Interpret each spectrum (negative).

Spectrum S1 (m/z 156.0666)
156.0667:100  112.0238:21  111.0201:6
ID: Ion formula C7H10NO3-; adduct and structure open. This ion alone may not settle the call.

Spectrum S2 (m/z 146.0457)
146.0458:32 [C5H8NO4- precursor]  128.0353:52 [C5H6NO3- (loss of H2O)]  102.0561:100 [C4H8NO2- (loss of CO2)]
ID: glutamic acid, NC(CCC(=O)O)C(=O)O; C5H9NO4, [M-H]-. No standard was run.
Chance of each structure for C5H9NO4 [M-H]-: 96% glutamic acid, NC(CCC(=O)O)C(=O)O | 4% not listed

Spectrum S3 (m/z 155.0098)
111.0202:100 [C4H3N2O2- (loss of CO2)]
ID: Ion C5H3N2O4-, likely [M-H]- of C5H4N2O4; structure open. This scan alone may not settle the call.
Chance of each structure for C5H4N2O4 [M-H]-: 29% Orotic acid, O=C(O)c1cc(O)nc(O)n1 | 71% not listed

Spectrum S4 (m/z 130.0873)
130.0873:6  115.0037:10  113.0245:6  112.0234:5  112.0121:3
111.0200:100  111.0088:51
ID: Tentative composition C6H12NO2-. Much of the strong signal is not assigned to this ion.

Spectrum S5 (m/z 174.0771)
156.0668:58 [C7H10NO3- (loss of H2O)]  146.9613:100  130.0874:56 [C6H12NO2- (loss of CO2)]
ID: Ion C7H12NO4-, likely [M-H]- of C7H13NO4; structure open.
Chance of each structure for C7H13NO4 [M-H]-: 19% 2-aminoheptanedioic acid, NC(CCCCC(=O)O)C(=O)O | 6% 2-amino-3-methylhexanedioic acid, CC(CCC(=O)O)C(N)C(=O)O | 4% 2-(dimethylamino)pentanedioic acid, CN(C)C(CCC(=O)O)C(=O)O | 71% not listed

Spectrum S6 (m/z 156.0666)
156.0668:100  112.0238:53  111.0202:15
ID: Ion formula C7H10NO3-; adduct and structure open. This ion alone may not settle the call.

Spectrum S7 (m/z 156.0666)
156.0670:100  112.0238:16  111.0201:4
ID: Ion formula C7H10NO3-; adduct and structure open. This ion alone may not settle the call.

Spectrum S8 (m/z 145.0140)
127.0513:61  101.0245:100 [C4H5O3- (loss of CO2)]
ID: Ion C5H5O5-, likely [M-H]- of C5H6O5; structure open.
Chance of each structure for C5H6O5 [M-H]-: 11% Alpha-ketoglutaric acid, O=C(O)CCC(=O)C(=O)O | 8% Acetonedicarboxylic acid, O=C(O)CC(=O)CC(=O)O | 81% not listed

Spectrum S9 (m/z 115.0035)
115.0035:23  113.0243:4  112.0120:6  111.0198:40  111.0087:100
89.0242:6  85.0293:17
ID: Ion formula C4H3O4-; adduct and structure open. This ion alone may not settle the call. Much of the strong signal is not assigned to this ion.

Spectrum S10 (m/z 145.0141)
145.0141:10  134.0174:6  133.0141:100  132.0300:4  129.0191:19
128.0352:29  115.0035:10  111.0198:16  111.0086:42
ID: Ion formula C5H5O5-; adduct and structure open.

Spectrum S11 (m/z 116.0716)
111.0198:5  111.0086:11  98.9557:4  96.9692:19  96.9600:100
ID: Tentative composition C5H10NO2-. Much of the strong signal is not assigned to this ion.

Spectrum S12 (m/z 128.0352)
128.0352:69 [C5H6NO3- precursor]  115.0035:23  112.0120:6  111.0086:100 [C5H3O3- (loss of NH3)]
ID: Ion C5H6NO3-, likely [M-H]- of C5H7NO3; structure open.

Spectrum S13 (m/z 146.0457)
146.0458:29 [C5H8NO4- precursor]  128.0353:50 [C5H6NO3- (loss of H2O)]  102.0561:100 [C4H8NO2- (loss of CO2)]
ID: glutamic acid, NC(CCC(=O)O)C(=O)O; C5H9NO4, [M-H]-. No standard was run.
Chance of each structure for C5H9NO4 [M-H]-: 96% glutamic acid, NC(CCC(=O)O)C(=O)O | 4% not listed

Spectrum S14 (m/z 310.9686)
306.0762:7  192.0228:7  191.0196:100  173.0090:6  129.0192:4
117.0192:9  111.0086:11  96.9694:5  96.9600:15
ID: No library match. No confident formula.

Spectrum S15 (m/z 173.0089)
111.0086:51 [C5H3O3- (loss of CH2O3)]  85.0293:100 [C4H5O2- (loss of C2O4)]
ID: Ion C6H5O6-, likely [M-H]- of C6H6O6; structure open.
Chance of each structure for C6H6O6 [M-H]-: 22% Aconitic acid, O=C(O)C=C(CC(=O)O)C(=O)O | 5% 2,3-dihydroxyhexa-2,4-dienedioic acid, O=C(O)C=CC(O)=C(O)C(=O)O | 73% not listed
